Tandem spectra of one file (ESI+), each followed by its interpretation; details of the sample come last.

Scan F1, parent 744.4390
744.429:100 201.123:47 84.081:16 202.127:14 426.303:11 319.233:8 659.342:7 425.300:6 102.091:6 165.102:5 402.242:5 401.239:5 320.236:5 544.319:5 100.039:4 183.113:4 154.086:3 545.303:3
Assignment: Fragments with one fitting formula: 165.102 C9H13N2O+, 154.086 C8H12NO2+, 102.091 C5H12NO+, 100.039 C4H6NO2+, 84.081 C5H10N+. No formula scored well. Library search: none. Observed at 442 s.

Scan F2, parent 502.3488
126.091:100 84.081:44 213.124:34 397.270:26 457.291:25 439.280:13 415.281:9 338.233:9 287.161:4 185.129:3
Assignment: Losses from the precursor: C2H7N to 457.291. Fragments with one fitting formula: 126.091 C7H12NO+, 84.081 C5H10N+. Formula candidates: C25H48N3O7+ (score 0.09, explains 95%). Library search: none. Observed at 442 s.

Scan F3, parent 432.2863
70.065:100[C4H8N+] 285.218:50[C15H29N2O3+] 120.080:27[C8H10N+] 217.133:22[C13H17N2O+] 188.164:16[C10H22NO2+] 119.085:10[C9H11+] 86.096:10[C5H12N+] 245.129:7[C14H17N2O2+] 183.149:4[C10H19N2O+] 84.080:4
Assignment: Best ion formula, uncertain: C24H38N3O4+. Observed at 443 s.

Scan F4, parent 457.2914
126.091:100[C7H12NO+] 84.081:52[C5H10N+] 213.124:20[C10H17N2O3+] 397.270:15[C21H37N2O5+ (C2H4O2 lost)] 338.233:7[C19H32NO4+] 439.280:5[C23H39N2O6+ (H2O lost)] 415.281:5[C21H39N2O6+ (C2H2O lost)] 457.291:3[precursor]
Assignment: Ion C23H41N2O7+, likely [M+H]+ of C23H40N2O7; structure open. Observed at 443 s.

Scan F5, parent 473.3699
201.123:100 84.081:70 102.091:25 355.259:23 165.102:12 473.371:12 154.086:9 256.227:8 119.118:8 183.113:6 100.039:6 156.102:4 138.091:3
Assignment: Fragments with one fitting formula: 165.102 C9H13N2O+, 154.086 C8H12NO2+, 119.118 C5H15N2O+, 100.039 C4H6NO2+, 84.081 C5H10N+. Formula candidates: C24H49N4O5+ (score 0.25, explains 98%). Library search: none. Observed at 443 s.

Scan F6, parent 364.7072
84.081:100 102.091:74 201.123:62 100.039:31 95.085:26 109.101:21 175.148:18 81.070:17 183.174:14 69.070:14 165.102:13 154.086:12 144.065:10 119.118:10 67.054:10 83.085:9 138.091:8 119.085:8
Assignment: Fragments with one fitting formula: 154.086 C8H12NO2+, 144.065 C6H10NO3+, 138.091 C8H12NO+, 119.118 C5H15N2O+, 119.085 C9H11+, 109.101 C8H13+, 100.039 C4H6NO2+, 95.085 C7H11+, 84.081 C5H10N+, 83.085 C6H11+, 81.070 C6H9+, 69.070 C5H9+, 67.054 C5H7+. No formula scored well. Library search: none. Observed at 443 s.

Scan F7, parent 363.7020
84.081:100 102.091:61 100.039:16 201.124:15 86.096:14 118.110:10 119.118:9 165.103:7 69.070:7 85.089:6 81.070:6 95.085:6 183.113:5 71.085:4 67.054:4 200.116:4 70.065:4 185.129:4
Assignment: Fragments with one fitting formula: 119.118 C5H15N2O+, 102.091 C5H12NO+, 100.039 C4H6NO2+, 95.085 C7H11+, 86.096 C5H12N+, 84.081 C5H10N+, 81.070 C6H9+, 69.070 C5H9+. No formula scored well. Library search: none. Observed at 444 s.

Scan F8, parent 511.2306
261.038:100[C11H10NaO6+] 98.984:58 81.033:44[C5H5O+] 109.028:36[C6H5O2+] 251.201:35[C16H27O2+] 233.191:25[C16H25O+] 163.060:19[C6H11O5+] 139.075:12[C8H11O2+] 93.070:12[C7H9+] 349.178:11[C21H26NaO3+] 135.117:11[C10H15+] 81.070:11[C6H9+] 121.101:10[C9H13+] 127.039:10[C6H7O3+] 95.086:9[C7H11+] 205.196:9[C15H25+] 153.090:9[C9H13O2+] 125.060:8[C7H9O2+]
Assignment: Best ion formula, uncertain: C27H36NaO8+. Observed at 446 s.

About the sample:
Organism: Streptomyces coelicolor
Mass spectrometer: Orbitrap ID-X
Method: Orbitrap ID-X LC-MS/MS
Extract: butanol
Project: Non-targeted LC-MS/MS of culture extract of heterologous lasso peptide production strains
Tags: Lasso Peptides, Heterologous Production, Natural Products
